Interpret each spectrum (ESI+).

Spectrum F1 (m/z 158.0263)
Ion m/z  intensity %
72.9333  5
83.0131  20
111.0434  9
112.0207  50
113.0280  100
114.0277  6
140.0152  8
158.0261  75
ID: Likely Cc1ncsc1CC(=O)O (C6H7NO2S, [M+H]+). Eluted at 0.6 min.
Candidates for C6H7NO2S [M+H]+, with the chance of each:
  Cc1ncsc1CC(=O)O (0.73)
  something else (0.27)
Annotated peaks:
  m/z 83.0131 C4H3O2+ (C2H5NS lost)
  m/z 111.0434 C6H7O2+ (HNS lost)
  m/z 112.0207 C5H6NS+ (CH2O2 lost)
  m/z 140.0152 C6H6NOS+ (H2O lost)
  m/z 158.0261 C6H8NO2S+ (precursor)

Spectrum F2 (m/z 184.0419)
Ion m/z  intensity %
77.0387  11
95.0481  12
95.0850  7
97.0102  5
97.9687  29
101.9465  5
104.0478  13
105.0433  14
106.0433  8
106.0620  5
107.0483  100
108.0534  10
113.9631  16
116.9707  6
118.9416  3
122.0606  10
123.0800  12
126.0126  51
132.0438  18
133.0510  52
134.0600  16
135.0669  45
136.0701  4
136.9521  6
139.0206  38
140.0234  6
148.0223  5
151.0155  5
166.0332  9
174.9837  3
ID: Precursor loses CH3NO to 139.0206. Candidate ion formulas, none certain: C8H10NO2S+ (72% of fragment height). Top candidate: [M+H]+ of C8H9NO2S. Under C8H10NO2S+: fragment formulas: 139.0206 C7H7OS+, 134.0600 C8H8NO+, 132.0438 C8H6NO+, 113.9631 C3NO2S+, 107.0483 C7H7O+, 97.9687 C3NOS+, 97.0102 C5H5S+, 95.0481 C6H7O+, 77.0387 C6H5+. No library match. Eluted at 1.5 min.

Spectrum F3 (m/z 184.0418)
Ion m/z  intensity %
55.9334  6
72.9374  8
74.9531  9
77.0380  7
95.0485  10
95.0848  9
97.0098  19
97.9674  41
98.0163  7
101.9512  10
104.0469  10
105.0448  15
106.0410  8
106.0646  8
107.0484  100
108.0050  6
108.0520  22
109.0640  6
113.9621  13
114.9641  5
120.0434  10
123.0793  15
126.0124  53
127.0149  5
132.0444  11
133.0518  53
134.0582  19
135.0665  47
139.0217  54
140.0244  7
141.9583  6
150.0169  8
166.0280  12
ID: Fragments with one fitting formula: 106.0646 C7H8N+, 77.0380 C6H5+. No confident formula. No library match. Eluted at 1.6 min.

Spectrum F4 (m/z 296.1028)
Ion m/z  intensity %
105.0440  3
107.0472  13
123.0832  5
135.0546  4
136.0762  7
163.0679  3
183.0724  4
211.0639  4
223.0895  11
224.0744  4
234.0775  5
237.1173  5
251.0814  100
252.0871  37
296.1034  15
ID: Tentative composition C16H14N3O3+. Eluted at 1.9 min.
Annotated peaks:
  m/z 107.0472 C5H5N3+•
  m/z 135.0546 C7H7N2O+ (C9H7NO2 lost)
  m/z 251.0814 C15H11N2O2+ (CH3NO lost)
  m/z 296.1034 C16H14N3O3+ (precursor)

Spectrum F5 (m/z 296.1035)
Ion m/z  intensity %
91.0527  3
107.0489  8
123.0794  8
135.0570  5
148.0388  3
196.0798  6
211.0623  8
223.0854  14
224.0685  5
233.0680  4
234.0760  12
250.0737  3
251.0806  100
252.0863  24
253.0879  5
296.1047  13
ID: Tentative composition C16H14N3O3+. Eluted at 1.9 min.
Annotated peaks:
  m/z 107.0489 C7H7O+ (C9H7N3O2 lost)
  m/z 223.0854 C14H11N2O+ (C2H3NO2 lost)
  m/z 224.0685 C14H10NO2+ (C2H4N2O lost)
  m/z 251.0806 C15H11N2O2+ (CH3NO lost)
  m/z 296.1047 C16H14N3O3+ (precursor)

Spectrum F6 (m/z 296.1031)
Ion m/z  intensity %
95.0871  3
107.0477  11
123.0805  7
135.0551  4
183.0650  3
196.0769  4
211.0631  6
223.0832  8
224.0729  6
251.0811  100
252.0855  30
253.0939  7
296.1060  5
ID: Tentative composition C16H14N3O3+. Eluted at 1.9 min.
Annotated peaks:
  m/z 107.0477 C7H7O+ (C9H7N3O2 lost)
  m/z 135.0551 C7H7N2O+ (C9H7NO2 lost)
  m/z 251.0811 C15H11N2O2+ (CH3NO lost)

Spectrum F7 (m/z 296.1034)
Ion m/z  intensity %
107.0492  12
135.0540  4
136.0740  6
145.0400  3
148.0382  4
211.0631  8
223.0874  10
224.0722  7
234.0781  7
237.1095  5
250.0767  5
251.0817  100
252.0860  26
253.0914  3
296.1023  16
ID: Precursor loses CH3NO to 251.0817. Fragments with one fitting formula: 107.0492 C7H7O+. Candidate ion formulas, none certain: C14H19NO4P+ (58% of fragment height). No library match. Eluted at 2.0 min.

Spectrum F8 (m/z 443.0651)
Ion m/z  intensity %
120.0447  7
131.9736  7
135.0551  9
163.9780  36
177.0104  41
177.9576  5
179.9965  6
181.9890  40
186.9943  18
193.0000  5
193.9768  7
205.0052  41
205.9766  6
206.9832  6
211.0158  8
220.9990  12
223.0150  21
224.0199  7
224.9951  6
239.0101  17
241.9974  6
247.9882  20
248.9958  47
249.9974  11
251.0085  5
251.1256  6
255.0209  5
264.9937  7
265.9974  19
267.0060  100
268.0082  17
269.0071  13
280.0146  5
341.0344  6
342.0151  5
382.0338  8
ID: Candidate ion formulas, none certain: C19H15N4O7S+ (97% of fragment height). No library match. Eluted at 2.4 min.

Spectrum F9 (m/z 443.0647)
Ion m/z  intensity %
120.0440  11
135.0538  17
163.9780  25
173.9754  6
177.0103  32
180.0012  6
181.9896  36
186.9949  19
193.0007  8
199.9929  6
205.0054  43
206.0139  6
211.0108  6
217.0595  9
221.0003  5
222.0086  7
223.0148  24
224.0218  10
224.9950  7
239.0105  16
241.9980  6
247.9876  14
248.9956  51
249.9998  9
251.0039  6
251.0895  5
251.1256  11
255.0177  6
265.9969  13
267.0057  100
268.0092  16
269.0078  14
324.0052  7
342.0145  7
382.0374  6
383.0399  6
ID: Candidate ion formulas, none certain: C19H15N4O7S+ (96% of fragment height). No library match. Eluted at 2.4 min.

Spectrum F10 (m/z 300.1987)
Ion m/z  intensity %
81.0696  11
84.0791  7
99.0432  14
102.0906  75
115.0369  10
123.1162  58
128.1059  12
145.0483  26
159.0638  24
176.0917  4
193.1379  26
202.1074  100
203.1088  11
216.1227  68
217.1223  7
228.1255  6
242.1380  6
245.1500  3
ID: Probably not a sample metabolite as such: magnesium adduct ion, MgC12H31NO4Na+. Eluted at 2.6 min.

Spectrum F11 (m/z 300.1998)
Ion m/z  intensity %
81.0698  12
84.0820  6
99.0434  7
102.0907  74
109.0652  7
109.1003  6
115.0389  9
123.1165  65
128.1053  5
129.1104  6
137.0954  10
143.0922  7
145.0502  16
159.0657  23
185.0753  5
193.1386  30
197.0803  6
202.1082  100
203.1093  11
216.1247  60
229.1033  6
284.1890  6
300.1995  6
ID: Probably not a sample metabolite as such: magnesium adduct ion, MgC12H31NO4Na+. Eluted at 2.7 min.

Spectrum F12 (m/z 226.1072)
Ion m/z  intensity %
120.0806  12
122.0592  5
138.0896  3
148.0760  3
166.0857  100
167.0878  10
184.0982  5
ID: Ion C11H16NO4+, likely [M+H]+ of C11H15NO4; structure open. Eluted at 2.8 min.
Annotated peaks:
  m/z 120.0806 C8H10N+ (C3H6O4 lost)
  m/z 122.0592 C7H8NO+ (C4H8O3 lost)
  m/z 166.0857 C9H12NO2+ (C2H4O2 lost)

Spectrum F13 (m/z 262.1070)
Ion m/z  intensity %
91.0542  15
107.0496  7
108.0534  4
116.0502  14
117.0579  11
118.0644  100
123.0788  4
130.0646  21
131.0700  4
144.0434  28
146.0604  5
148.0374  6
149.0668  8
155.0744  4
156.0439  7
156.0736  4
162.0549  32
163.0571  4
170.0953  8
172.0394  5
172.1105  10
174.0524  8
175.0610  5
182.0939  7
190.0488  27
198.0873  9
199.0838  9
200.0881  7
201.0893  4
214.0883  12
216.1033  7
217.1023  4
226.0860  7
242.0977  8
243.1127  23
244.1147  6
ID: Ion C14H16NO4+, likely [M+H]+ of C14H15NO4; structure open. Eluted at 2.9 min.
Annotated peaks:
  m/z 91.0542 C7H7+ (C7H9NO4 lost)
  m/z 118.0644 C8H8N+ (C6H8O4 lost)
  m/z 130.0646 C9H8N+ (C5H8O4 lost)
  m/z 144.0434 C9H6NO+ (C5H10O3 lost)
  m/z 156.0439 C10H6NO+ (C4H10O3 lost)
  m/z 162.0549 C9H8NO2+ (C5H8O2 lost)
  m/z 170.0953 C12H12N+ (C2H4O4 lost)
  m/z 172.1105 C12H14N+ (C2H2O4 lost)
  m/z 190.0488 C10H8NO3+ (C4H8O lost)
  m/z 226.0860 C14H12NO2+ (2 H2O lost)

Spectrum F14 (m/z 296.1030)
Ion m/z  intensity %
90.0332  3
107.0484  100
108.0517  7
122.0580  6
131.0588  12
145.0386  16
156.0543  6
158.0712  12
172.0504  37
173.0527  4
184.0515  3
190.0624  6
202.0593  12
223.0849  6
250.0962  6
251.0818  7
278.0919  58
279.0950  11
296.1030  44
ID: Likely Penipanoid A, O=C(O)c1ccccc1-n1ncnc1Cc1ccc(O)cc1 (C16H13N3O3, [M+H]+). Eluted at 3.1 min.
Candidates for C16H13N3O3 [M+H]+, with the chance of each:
  Penipanoid A, O=C(O)c1ccccc1-n1ncnc1Cc1ccc(O)cc1 (0.72)
  something else (0.28)
Annotated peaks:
  m/z 107.0484 C7H7O+ hydroxybenzyl
  m/z 131.0588 C8H7N2+ (C8H7NO3 lost)
  m/z 145.0386 C8H5N2O+ (C8H9NO2 lost)
  m/z 156.0543 C9H6N3+ (C7H8O3 lost)
  m/z 158.0712 C9H8N3+ (C7H6O3 lost)
  m/z 172.0504 C9H6N3O+ (C7H8O2 lost)
  m/z 202.0593 C10H8N3O2+ from *Cc1ncnn1-c1ccccc1C(=O)O
  m/z 223.0849 C14H11N2O+ (C2H3NO2 lost)
  m/z 250.0962 C15H12N3O+ (CH2O2 lost)
  m/z 278.0919 C16H12N3O2+ (H2O lost)
  m/z 296.1030 C16H14N3O3+ (precursor)

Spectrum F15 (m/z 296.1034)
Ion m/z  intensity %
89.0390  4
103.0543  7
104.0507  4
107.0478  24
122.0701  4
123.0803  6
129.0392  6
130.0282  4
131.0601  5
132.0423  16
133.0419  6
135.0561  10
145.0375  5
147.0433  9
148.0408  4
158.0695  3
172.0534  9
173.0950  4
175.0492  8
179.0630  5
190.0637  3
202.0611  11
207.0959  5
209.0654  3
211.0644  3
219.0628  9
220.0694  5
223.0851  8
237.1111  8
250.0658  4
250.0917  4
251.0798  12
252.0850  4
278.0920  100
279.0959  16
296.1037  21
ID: Ion C16H14N3O3+, likely [M+H]+ of C16H13N3O3; structure open. Eluted at 3.1 min.
Candidates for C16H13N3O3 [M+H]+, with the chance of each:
  Penipanoid A, O=C(O)c1ccccc1-n1ncnc1Cc1ccc(O)cc1 (0.39)
  O=C(O)c1ccccc1-n1ncnc1C(O)c1ccccc1 (in silico) (0.04)
  something else (0.57)
Annotated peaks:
  m/z 103.0543 C8H7+ (C8H7N3O3 lost)
  m/z 107.0478 C7H7O+ (C9H7N3O2 lost)
  m/z 131.0601 C8H7N2+ (C8H7NO3 lost)
  m/z 147.0433 C9H7O2+ (C7H7N3O lost)
  m/z 175.0492 C9H7N2O2+ (C7H7NO lost)
  m/z 202.0611 C12H10O3+•
  m/z 220.0694 C10H10N3O3+ (C6H4 lost)
  m/z 223.0851 C14H11N2O+ (C2H3NO2 lost)
  m/z 251.0798 C15H11N2O2+ (CH3NO lost)
  m/z 278.0920 C16H12N3O2+ (H2O lost)
  m/z 296.1037 C16H14N3O3+ (precursor)

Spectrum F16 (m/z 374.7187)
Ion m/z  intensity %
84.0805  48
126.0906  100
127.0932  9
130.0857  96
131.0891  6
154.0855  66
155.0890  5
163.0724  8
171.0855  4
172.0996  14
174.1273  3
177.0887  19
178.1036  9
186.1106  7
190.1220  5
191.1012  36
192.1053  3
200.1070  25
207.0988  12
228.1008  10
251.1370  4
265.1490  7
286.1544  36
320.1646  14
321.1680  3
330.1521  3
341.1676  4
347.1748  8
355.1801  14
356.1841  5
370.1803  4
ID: Fragments with one fitting formula: 154.0855 C8H12NO2+, 130.0857 C6H12NO2+, 84.0805 C5H10N+. Often a marker: 84.0805 (lysine or pipecolate immonium); isomers are possible. No confident formula. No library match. Eluted at 3.3 min.

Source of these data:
Source: Penicillium philippinense
Instrument: impact HD
Preparation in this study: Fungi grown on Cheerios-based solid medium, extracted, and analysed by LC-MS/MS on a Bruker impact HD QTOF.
Material: fungal culture extract
Medium: Cheerios-based medium
Title: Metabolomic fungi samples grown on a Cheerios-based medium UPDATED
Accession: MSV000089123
